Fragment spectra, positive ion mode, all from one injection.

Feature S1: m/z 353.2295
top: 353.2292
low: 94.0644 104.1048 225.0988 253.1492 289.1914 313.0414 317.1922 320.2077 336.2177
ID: Tentative composition C18H34NaO5+. A better scan would help confirm this. Elutes at 1.8 min.

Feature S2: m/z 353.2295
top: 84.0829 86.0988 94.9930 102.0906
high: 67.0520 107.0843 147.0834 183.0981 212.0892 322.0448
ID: Tentative composition C18H34NaO5+. A better scan would help confirm this. Some main peaks are unassigned, so the spectrum may be mixed. Elutes at 1.8 min.

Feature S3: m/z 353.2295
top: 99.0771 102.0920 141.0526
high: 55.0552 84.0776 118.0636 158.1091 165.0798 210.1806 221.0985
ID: Tentative composition C18H34NaO5+. A better scan would help confirm this. Elutes at 1.9 min.

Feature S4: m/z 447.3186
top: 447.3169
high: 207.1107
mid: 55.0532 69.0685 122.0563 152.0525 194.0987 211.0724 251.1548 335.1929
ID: Fragments with one fitting formula: 69.0685 C5H9+, 55.0532 C4H7+. Elutes at 1.9 min.

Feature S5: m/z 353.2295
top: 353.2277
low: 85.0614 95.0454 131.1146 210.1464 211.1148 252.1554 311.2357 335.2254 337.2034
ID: Tentative composition C18H34NaO5+. A better scan would help confirm this. Elutes at 1.9 min.

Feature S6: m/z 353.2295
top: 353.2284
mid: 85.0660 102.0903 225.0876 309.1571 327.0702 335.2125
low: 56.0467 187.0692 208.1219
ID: Tentative composition C18H34NaO5+. A better scan would help confirm this. Elutes at 1.9 min.

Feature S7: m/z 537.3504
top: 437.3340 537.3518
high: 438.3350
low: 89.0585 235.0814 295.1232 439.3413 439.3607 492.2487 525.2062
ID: Tentative formulas, best first: C29H49N2O7+ (81% of fragment height). Elutes at 1.9 min.

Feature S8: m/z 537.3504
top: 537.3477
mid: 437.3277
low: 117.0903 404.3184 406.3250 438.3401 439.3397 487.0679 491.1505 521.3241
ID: Tentative formulas, best first: C29H49N2O7+ (82% of fragment height). Elutes at 1.9 min.

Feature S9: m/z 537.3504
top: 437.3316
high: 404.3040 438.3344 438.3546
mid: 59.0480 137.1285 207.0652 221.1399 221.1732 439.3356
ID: Tentative formulas, best first: C29H49N2O7+ (81% of fragment height). Fragments with one fitting formula: 59.0480 C3H7O+. Elutes at 1.9 min.

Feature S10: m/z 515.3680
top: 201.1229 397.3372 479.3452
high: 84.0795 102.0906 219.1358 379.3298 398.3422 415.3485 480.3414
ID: Neutral losses: 2 H2O to 479.3452. Fragments with one fitting formula: 84.0795 C5H10N+. Often a marker: 84.0795 (lysine or pipecolate immonium); isomers are possible. Elutes at 1.9 min.

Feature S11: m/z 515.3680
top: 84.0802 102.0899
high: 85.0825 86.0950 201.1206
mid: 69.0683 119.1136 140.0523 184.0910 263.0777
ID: Fragments with one fitting formula: 86.0950 C5H12N+, 84.0802 C5H10N+, 69.0683 C5H9+. Often a marker: 86.0950 (leucine or isoleucine immonium), 84.0802 (lysine or pipecolate immonium); isomers are possible. Elutes at 1.9 min.

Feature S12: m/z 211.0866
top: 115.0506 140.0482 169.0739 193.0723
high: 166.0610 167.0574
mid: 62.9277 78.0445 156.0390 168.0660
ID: Composition C13H11N2O+; not identified further. A better scan would help confirm this. Some main peaks are unassigned, so the spectrum may be mixed. Elutes at 1.9 min.

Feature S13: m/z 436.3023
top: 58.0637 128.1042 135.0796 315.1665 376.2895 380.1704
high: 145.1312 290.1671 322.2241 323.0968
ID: Fragments with one fitting formula: 58.0637 C3H8N+. Elutes at 2.0 min.

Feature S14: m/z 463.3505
top: 73.0382 [C2H5N2O+] 351.1694
high: 178.0586 206.0886 221.0704 333.2028 [C18H30NaO4+]
mid: 104.9824 352.1937 365.0222 446.3155
ID: Tentative composition C25H48N2NaO4+. This ion alone may not settle the call. Elutes at 2.0 min.

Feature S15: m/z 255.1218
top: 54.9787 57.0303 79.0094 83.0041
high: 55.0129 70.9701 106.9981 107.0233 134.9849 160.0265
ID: Tentative composition C13H19O5+. A better scan would help confirm this. Some main peaks are unassigned, so the spectrum may be mixed. Elutes at 2.0 min.

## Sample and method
Sample origin: Antarctic bacteria
Instrument: Agilent QTOF
Preparation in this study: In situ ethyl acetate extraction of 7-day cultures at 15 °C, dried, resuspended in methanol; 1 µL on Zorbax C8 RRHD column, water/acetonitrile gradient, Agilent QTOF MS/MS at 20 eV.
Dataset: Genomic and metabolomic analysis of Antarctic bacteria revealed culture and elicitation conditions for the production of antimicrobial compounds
Tags: Metabolome, Antarctic, Bacteria
